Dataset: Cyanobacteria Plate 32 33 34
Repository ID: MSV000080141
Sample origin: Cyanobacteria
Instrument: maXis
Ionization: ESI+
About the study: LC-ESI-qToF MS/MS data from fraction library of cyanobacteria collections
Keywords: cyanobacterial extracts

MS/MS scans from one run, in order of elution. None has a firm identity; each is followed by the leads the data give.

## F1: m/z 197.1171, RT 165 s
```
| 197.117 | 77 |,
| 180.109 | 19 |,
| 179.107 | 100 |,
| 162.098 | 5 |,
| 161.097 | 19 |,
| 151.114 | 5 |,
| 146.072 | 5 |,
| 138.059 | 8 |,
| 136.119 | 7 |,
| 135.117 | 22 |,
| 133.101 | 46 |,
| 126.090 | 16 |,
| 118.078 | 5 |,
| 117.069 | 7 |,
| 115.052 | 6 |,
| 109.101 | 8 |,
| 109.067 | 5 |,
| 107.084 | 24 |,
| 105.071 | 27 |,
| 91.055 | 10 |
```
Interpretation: [M+H]+ of C11H16O3, probably Loliolide, CC1(C)CC(O)CC2(C)OC(=O)C=C12. Class: Benzofurans.
Fragment ions: 197.117 precursor; 179.107 C11H15O2+; 161.097 C11H13O+; 135.117 C10H15+; 133.101 C10H13+; 117.069 C9H9+; 109.101 C8H13+; 105.071 C8H9+; 91.055 C7H7+
Ranked candidates for C11H16O3 [M+H]+: Loliolide, CC1(C)CC(O)CC2(C)OC(=O)C=C12 81%; none of these 19%

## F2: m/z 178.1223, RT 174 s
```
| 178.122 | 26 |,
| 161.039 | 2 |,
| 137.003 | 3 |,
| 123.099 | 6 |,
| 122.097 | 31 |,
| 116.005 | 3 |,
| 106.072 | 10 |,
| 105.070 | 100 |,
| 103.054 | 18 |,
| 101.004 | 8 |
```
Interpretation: [M+H]+ of C11H15NO, probably N-Phenethylpropionamide, CCC(=O)NCCc1ccccc1. Class: Benzene and substituted derivatives.
Fragment ions: 178.122 precursor; 122.097 C8H12N+ from *NCCc1ccccc1; 105.070 C8H9+ from *CCc1ccccc1; 103.054 C8H7+
Ranked candidates for C11H15NO [M+H]+: N-Phenethylpropionamide, CCC(=O)NCCc1ccccc1 74%; none of these 26%

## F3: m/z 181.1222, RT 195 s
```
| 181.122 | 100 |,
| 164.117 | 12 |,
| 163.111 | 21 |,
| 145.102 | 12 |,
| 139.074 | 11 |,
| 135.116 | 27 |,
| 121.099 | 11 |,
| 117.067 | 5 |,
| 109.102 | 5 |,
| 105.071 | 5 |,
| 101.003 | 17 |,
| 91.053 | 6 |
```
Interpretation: C11H17O2+; most likely C11H16O2 as [M+H]+. No structure assigned. This scan alone may not settle the call.
Fragment ions: 181.122 precursor; 163.111 C11H15O+; 145.102 C11H13+; 135.116 C10H15+; 109.102 C8H13+; 91.053 C7H7+
Ranked candidates for C11H16O2 [M+H]+: Dihydroactinidiolide, CC1(C)CCCC2(C)OC(=O)C=C12 44%; 3,6,6-trimethyl-4,5,7,7a-tetrahydro-1-benzofuran-2-one, CC1=C2CCC(C)(C)CC2OC1=O 12%; 3,4-dimethyl-1-oxaspiro[4.5]dec-3-en-2-one, CC1=C(C)C2(CCCCC2)OC1=O 11%; 5-(but-3-en-1-yl)-3-propylfuran-2(5H)-one, C=CCCC1C=C(CCC)C(=O)O1 3%; none of these 30%

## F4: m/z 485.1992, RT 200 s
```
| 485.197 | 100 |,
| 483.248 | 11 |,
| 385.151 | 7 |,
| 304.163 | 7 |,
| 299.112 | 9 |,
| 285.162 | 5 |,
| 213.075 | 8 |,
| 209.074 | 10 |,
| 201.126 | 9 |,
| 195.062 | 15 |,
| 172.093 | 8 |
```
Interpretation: C21H34NaO11+; most likely C21H34O11 as [M+Na]+. No structure assigned. Class: Carboxylic acids and derivatives. This scan alone may not settle the call.
Fragment ions: 485.197 precursor; 385.151 C18H25O9+; 304.163 C16H25NaO4+•; 213.075 C10H13O5+; 195.062 C8H12NaO4+
Ranked candidates for C21H34O11 [M+Na]+: COC(=O)CC(C)OC(=O)CC(C)OC(=O)CC(C)OC(=O)CC(C)OC(=O)CC(C)O (in silico) 21%; none of these 79%

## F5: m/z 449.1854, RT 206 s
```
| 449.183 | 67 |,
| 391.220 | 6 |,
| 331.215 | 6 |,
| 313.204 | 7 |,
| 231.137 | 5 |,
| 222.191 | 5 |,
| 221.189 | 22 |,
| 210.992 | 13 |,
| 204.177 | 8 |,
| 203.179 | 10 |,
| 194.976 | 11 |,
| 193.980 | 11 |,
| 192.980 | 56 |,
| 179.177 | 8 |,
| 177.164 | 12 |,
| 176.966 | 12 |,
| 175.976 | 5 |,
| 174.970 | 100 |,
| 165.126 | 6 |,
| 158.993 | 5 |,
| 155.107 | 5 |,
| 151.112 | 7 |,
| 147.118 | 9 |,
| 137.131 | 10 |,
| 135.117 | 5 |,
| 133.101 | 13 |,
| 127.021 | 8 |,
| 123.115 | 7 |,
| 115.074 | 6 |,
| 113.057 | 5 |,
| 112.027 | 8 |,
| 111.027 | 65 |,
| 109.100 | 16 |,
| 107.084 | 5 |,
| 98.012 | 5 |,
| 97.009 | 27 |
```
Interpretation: Fragments with one fitting formula: 135.117 C10H15+, 133.101 C10H13+. No formula scored well. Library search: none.

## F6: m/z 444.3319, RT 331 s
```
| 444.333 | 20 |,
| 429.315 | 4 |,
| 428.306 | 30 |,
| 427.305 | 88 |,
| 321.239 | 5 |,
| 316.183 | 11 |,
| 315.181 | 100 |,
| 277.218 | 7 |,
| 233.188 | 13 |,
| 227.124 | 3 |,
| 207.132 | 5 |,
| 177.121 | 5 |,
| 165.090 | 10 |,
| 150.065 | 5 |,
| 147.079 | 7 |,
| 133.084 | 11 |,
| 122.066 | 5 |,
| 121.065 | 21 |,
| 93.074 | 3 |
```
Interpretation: Best ion formula, uncertain: C24H46NO6+. This scan alone may not settle the call.
Fragment ions: 444.333 precursor; 427.305 C24H43O6+; 315.181 C16H27O6+; 165.090 C10H13O2+; 121.065 C8H9O+

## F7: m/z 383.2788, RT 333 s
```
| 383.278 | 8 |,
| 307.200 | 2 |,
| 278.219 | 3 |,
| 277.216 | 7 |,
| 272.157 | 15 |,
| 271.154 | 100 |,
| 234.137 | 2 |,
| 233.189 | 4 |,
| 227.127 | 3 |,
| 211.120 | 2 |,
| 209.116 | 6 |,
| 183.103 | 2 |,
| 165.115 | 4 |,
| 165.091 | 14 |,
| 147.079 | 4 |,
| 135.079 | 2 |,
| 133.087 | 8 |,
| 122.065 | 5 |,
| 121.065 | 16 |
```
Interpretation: [M+H]+ of C22H38O5; best candidate, uncertain: Triton X-45(n=4), CC(C)(C)CC(C)(C)c1ccc(OCCOCCOCCOCCO)cc1.
Fragment ions: 383.278 precursor; 277.216 C18H29O2+; 271.154 C14H23O5+; 209.116 C12H17O3+; 165.091 C10H13O2+; 121.065 C8H9O+
Ranked candidates for C22H38O5 [M+H]+: Triton X-45(n=4), CC(C)(C)CC(C)(C)c1ccc(OCCOCCOCCOCCO)cc1 69%; CCCCCC(C)(C)c1ccc(OCCOCCOCCOCCO)cc1 4%; none of these 27%

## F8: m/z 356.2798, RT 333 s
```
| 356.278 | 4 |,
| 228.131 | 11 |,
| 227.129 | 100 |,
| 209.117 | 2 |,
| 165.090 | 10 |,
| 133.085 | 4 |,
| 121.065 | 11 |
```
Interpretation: [M+NH4]+ of C20H34O4; best candidate, uncertain: CC(C)(C)CC(C)(C)c1ccc(OCCOCCOCCO)cc1.
Fragment ions: 356.278 precursor; 227.129 C12H19O4+; 165.090 C10H13O2+; 121.065 C8H9O+
Ranked candidates for C20H34O4 [M+NH4]+: CC(C)(C)CC(C)(C)c1ccc(OCCOCCOCCO)cc1 63%; CCCCCC(C)(C)c1ccc(OCCOCCOCCO)cc1 6%; none of these 31%

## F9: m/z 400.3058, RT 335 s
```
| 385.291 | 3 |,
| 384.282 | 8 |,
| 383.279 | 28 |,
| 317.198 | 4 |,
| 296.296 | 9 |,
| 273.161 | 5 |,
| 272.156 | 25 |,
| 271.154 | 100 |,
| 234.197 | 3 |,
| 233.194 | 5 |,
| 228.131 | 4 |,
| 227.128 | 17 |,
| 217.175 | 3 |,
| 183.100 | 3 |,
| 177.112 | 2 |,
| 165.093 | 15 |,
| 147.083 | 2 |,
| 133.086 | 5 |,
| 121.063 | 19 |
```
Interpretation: Best ion formula, uncertain: C22H42NO5+. Another ion of the same compound would help confirm this.
Fragment ions: 383.279 C22H39O5+; 296.296 C19H38NO+; 271.154 C14H23O5+; 227.128 C12H19O4+

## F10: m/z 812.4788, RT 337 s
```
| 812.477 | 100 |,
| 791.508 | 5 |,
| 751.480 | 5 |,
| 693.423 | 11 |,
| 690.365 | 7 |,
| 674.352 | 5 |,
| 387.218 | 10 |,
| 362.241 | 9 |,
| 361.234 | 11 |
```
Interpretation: [M+H]+ of C43H65N5O10; best candidate, uncertain: Telithromycin, CCC1OC(=O)C(C)C(=O)C(C)C(OC2OC(C)CC(N(C)C)C2O)C(C)(OC)CC(C)C(=O)C(C)C2N(CCCCn3cnc(-c4cccnc4)c3)C(=O)OC12C.
Fragment ions: 812.477 precursor; 693.423 C39H57N4O7+; 690.365 C40H52NO9+; 674.352 C34H50N4O10+•; 362.241 C15H32N5O5+; 361.234 C17H33N2O6+

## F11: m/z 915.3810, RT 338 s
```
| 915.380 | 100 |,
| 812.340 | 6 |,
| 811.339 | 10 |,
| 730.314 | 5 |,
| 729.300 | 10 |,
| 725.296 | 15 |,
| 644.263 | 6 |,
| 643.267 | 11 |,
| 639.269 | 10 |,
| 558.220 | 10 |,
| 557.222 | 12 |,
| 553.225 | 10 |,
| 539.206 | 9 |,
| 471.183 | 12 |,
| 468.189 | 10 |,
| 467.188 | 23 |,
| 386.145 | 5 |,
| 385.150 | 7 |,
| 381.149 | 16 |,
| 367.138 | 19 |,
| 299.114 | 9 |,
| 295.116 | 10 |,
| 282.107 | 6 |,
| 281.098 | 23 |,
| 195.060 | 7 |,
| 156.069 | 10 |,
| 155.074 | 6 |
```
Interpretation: C41H64NaO21+; most likely C41H64O21 as [M+Na]+. No structure assigned.
Fragment ions: 915.380 precursor; 729.300 C34H49O17+; 725.296 C33H50NaO16+; 644.263 C28H45NaO15+•; 643.267 C23H47O20+; 639.269 C24H47O19+; 539.206 C24H36NaO12+; 385.150 C18H25O9+; 299.114 C14H19O7+

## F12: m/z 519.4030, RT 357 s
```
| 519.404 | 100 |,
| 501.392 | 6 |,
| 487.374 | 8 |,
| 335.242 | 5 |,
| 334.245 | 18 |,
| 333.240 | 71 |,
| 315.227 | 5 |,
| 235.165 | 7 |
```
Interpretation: Precursor loses CH4O to 487.374. Tentative formulas, best first: C27H55N2O7+ (score 0.19, explains 100%). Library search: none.

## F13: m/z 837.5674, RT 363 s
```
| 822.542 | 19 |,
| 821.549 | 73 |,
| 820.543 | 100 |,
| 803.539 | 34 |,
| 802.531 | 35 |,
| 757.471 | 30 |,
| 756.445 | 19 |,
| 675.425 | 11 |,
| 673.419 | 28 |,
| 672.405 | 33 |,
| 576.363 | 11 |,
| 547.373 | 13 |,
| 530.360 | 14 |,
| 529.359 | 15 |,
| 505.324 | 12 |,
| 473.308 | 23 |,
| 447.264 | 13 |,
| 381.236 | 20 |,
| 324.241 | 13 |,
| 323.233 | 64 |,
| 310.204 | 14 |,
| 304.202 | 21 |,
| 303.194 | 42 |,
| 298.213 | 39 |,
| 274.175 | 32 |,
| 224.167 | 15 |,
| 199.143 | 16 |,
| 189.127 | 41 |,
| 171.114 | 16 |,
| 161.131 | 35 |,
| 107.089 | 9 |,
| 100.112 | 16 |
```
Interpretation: Precursor loses NH3 to 820.543, H2O + NH3 to 802.531. Fragments with one fitting formula: 100.112 C6H14N+. No formula scored well. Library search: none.

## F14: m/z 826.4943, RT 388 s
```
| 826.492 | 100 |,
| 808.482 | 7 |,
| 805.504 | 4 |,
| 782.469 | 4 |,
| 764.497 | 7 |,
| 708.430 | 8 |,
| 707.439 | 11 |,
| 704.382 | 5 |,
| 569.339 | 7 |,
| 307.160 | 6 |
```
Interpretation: C42H69N5NaO10+; most likely C42H69N5O10 as [M+Na]+. No structure assigned. Another ion of the same compound would help confirm this.
Fragment ions: 826.492 precursor; 808.482 C42H67N5NaO9+; 764.497 C41H67N5NaO7+

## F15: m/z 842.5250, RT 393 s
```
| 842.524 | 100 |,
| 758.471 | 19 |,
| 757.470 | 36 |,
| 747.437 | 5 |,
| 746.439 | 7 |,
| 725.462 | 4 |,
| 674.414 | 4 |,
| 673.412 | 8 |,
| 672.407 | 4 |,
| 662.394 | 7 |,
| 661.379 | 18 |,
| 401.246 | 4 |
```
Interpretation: Tentatively CCC=C(C)C1OC(=O)C(C)N(C)C(=O)C(C(C)C)NC(=O)CN(C)C(=O)C(CC(C)C)N(C)C(=O)C(C(C)C)NC(=O)C(C(C)C)OC(=O)C(C)=CCC(O)C1C or a related isomer (C43H73N5O10, [M+Na]+). This scan alone may not settle the call.
Ranked candidates for C43H73N5O10 [M+Na]+: CCC=C(C)C1OC(=O)C(C)N(C)C(=O)C(C(C)C)NC(=O)CN(C)C(=O)C(CC(C)C)N(C)C(=O)C(C(C)C)NC(=O)C(C(C)C)OC(=O)C(C)=CCC(O)C1C 31%; Aurilide C, CCC=C(C)C1OC(=O)C(C)N(C)C(=O)C(C(C)C)N=C(O)CN(C)C(=O)C(C(C)CC)N(C)C(=O)C(C(C)C)N=C(O)C(C(C)C)OC(=O)C(C)=CCC(O)C1C 17%; none of these 52%

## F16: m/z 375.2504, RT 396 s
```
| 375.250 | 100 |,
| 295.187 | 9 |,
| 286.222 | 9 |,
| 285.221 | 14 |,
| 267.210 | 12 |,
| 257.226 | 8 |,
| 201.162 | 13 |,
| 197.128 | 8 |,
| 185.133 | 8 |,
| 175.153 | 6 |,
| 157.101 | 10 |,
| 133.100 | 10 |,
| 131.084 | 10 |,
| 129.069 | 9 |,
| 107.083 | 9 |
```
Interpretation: Best ion formula, uncertain: C21H36NaO4+.
Fragment ions: 375.250 precursor; 295.187 C15H28NaO4+; 267.210 C20H27+; 257.226 C19H29+; 185.133 C14H17+; 157.101 C12H13+; 129.069 C10H9+
